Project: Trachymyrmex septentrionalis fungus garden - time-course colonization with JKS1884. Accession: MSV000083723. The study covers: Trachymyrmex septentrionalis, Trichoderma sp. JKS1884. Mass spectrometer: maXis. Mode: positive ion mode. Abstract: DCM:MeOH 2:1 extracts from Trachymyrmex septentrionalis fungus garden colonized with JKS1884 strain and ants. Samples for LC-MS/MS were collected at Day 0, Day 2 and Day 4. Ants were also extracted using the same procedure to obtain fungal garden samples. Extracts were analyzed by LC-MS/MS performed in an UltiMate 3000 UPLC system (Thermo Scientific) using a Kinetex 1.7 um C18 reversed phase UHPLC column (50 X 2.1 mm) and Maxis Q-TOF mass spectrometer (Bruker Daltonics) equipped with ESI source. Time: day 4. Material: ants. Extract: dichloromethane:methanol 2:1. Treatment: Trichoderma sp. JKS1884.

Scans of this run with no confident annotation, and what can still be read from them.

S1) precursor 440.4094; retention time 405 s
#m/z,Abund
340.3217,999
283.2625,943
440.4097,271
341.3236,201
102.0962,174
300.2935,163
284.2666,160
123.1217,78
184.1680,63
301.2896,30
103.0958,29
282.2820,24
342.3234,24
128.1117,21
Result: Ion formula probably C27H54NO3+. This scan alone may not settle the call.

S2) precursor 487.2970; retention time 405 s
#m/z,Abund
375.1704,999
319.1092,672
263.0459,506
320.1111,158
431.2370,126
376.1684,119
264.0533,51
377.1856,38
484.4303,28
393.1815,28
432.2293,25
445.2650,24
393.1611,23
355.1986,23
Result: Ion formula probably C29H44O4P+. This scan alone may not settle the call.

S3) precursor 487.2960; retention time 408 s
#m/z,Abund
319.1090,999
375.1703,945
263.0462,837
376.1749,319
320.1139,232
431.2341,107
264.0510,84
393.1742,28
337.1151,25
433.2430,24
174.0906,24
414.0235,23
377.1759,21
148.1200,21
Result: Ion formula probably C29H44O4P+. This scan alone may not settle the call.

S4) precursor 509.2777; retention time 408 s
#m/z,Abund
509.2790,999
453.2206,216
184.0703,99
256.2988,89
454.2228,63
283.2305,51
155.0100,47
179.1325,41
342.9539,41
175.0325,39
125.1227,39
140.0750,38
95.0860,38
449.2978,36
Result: Losses from the precursor: C4H8 to 453.2206. By mass alone: 95.0860 C7H11+.

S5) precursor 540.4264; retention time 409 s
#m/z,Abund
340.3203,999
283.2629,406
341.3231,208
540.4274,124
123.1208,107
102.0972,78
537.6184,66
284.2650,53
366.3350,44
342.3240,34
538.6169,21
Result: Ion formula probably C31H58NO6+. This scan alone may not settle the call.

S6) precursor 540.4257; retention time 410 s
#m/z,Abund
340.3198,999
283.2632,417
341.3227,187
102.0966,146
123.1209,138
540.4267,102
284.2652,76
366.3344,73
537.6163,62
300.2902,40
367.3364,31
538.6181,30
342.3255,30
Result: Ion formula probably C31H58NO6+. This scan alone may not settle the call.

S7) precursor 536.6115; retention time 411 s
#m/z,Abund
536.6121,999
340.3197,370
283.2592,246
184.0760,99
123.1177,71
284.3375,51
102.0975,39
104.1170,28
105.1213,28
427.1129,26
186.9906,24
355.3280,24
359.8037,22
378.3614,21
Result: Ion formula probably C37H78N+. This scan alone may not settle the call.

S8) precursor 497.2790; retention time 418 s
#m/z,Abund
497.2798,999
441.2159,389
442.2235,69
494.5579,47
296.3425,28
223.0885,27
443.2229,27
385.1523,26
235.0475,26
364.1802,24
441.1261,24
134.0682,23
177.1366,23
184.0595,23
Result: Ion formula probably C24H41N4O5S+. This scan alone may not settle the call. Estimated probability 0.66.
Chance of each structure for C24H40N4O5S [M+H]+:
- Cc1c(C)c(S(=O)(=O)NC(N)=NCCCC(N)C(=O)OC(C)(C)C)c(C)c2c1OC(C)(C)CC2: 24%
- Cc1c(C)c(S(=O)(=O)NC(N)=NCCCCNC(=O)OC(C)(C)C)c(C)c2c1OC(C)(C)CC2: 15%
- something else: 61%
Peak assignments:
- 235.0475: C9H7N4O4+
- 441.2159: C20H33N4O5S+ loss of C4H8
- 497.2798: C24H41N4O5S+ (precursor)

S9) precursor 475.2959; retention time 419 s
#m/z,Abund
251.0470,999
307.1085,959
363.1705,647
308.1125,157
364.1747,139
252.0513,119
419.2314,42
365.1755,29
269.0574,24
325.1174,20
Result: Ion formula probably C28H44O4P+. This scan alone may not settle the call.

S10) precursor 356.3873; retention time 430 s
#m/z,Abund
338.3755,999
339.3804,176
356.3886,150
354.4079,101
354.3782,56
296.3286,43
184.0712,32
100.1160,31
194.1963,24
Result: Ion formula C23H50NO+; adduct and structure open. This scan alone may not settle the call.

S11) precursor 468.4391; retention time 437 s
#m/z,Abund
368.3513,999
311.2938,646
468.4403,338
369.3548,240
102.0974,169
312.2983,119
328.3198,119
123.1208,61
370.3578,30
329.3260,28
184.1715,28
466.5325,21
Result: Ion formula C29H58NO3+; adduct and structure open. This scan alone may not settle the call.

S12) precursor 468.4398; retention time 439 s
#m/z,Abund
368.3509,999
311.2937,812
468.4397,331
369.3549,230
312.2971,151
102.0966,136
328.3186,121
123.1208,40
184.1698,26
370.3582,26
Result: Ion formula C29H58NO3+; adduct and structure open. This scan alone may not settle the call.

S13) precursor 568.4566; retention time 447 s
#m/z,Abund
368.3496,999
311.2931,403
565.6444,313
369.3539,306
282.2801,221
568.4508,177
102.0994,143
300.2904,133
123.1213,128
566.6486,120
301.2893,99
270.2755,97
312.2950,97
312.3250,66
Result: Ion formula probably C33H62NO6+. This scan alone may not settle the call.

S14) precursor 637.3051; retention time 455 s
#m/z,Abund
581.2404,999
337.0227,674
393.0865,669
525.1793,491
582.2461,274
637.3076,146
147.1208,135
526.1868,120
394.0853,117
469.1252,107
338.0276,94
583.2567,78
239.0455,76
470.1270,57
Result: Ion formula probably C33H51O8P2+. This ion alone may not settle the call.

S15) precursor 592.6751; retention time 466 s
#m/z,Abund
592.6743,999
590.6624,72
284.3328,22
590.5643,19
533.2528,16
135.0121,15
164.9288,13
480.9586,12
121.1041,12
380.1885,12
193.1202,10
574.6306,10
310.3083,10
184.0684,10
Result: Ion formula probably C41H86N+.

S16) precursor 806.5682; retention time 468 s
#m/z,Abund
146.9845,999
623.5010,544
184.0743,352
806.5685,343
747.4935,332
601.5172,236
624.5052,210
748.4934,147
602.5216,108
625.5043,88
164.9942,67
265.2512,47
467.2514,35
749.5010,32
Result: Ion formula probably C44H82NNaO8P+. Estimated probability 0.74.
Peak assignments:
- 146.9845: C4H4O4P+
- 164.9942: C2H7NaO5P+
- 265.2512: C16H34NaO+
- 747.4935: C41H73NaO8P+ loss of C3H9N
- 748.4934: C40H72NNaO8P+ loss of C4H10
- 806.5685: C44H82NNaO8P+ (precursor)

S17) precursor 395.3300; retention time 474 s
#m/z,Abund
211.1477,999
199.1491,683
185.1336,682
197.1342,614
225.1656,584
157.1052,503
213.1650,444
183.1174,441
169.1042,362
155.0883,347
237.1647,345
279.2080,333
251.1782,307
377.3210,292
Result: Ion formula C28H43O+; adduct and structure open.

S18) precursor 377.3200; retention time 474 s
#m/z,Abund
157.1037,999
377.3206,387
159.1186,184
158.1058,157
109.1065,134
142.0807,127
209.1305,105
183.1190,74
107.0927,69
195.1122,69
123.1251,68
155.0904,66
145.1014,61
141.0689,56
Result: Ion formula C28H41+; adduct and structure open. This scan alone may not settle the call. Much of the strong signal is not assigned to this ion.

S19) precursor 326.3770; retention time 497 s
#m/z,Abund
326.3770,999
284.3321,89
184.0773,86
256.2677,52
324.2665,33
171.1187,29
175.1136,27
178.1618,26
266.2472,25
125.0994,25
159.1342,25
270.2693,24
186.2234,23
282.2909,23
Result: Losses from the precursor: C3H6 to 284.3321.

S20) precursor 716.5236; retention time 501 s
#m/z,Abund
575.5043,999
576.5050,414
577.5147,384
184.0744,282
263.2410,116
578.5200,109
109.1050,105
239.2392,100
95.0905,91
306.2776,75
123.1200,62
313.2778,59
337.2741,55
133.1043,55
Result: Ion formula C39H75NO8P+; adduct and structure open. Likely class: Glycerophospholipids. This scan alone may not settle the call. Estimated probability 0.95.
Peak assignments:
- 184.0744: C5H15NO4P+
- 239.2392: C16H31O+
- 337.2741: C21H37O3+
- 575.5043: C37H67O4+ loss of C2H8NO4P

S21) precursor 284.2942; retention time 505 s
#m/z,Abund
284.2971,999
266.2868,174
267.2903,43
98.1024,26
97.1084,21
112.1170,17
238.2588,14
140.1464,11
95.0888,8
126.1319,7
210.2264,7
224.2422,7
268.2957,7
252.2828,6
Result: C18H38NO+; most likely C18H37NO as [M+H]+. No structure assigned. This scan alone may not settle the call. Estimated probability 0.79.
Peak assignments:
- 266.2868: C18H36N+ loss of H2O
- 284.2971: C18H38NO+ (precursor)

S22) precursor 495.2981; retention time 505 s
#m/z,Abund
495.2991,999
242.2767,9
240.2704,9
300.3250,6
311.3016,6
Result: Ion formula C29H45NaO3P+; adduct and structure open. This ion alone may not settle the call.

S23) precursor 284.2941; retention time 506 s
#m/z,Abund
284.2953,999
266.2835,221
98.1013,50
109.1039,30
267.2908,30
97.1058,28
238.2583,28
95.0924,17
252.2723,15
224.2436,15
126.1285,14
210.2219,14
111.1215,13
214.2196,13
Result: Ion formula C18H38NO+; adduct and structure open. This scan alone may not settle the call.

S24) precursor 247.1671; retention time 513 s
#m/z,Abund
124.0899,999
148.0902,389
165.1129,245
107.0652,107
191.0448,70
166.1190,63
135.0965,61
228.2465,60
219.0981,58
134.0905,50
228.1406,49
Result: Ion formula C12H19N6+; adduct and structure open. This scan alone may not settle the call. Much of the strong signal is not assigned to this ion.

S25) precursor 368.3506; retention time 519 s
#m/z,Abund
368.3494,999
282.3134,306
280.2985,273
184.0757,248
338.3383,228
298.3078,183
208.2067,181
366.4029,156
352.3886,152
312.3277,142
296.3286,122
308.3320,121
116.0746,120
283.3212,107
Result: Losses from the precursor: C2H4O2 to 308.3320.

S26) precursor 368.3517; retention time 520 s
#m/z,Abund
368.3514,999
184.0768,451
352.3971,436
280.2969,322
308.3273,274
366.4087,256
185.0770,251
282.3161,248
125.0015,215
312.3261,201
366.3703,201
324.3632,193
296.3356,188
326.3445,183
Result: Losses from the precursor: C2H2O to 326.3445, CO2 to 324.3632.

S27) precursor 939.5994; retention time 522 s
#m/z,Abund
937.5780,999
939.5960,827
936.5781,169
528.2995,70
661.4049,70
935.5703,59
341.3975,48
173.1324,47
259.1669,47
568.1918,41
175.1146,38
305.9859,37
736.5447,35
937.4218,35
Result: Ion formula probably C56H84NaO10+. This ion alone may not settle the call.

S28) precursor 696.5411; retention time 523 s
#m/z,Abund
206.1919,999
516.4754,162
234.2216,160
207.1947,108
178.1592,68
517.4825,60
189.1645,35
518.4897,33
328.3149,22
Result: Tentatively the lipid HexCer 34:3;O2 (C40H73NO8, [M+H]+). Estimated probability 0.60.
Peak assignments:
- 178.1592: C12H20N+
- 206.1919: C14H24N+
- 234.2216: C16H28N+

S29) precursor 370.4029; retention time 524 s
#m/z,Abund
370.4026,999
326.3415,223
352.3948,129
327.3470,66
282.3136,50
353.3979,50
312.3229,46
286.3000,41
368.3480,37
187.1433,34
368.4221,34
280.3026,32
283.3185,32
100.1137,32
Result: Losses from the precursor: H2O to 352.3948. Ranked ion formulas (unconfirmed): C24H52NO+, score 0.42.
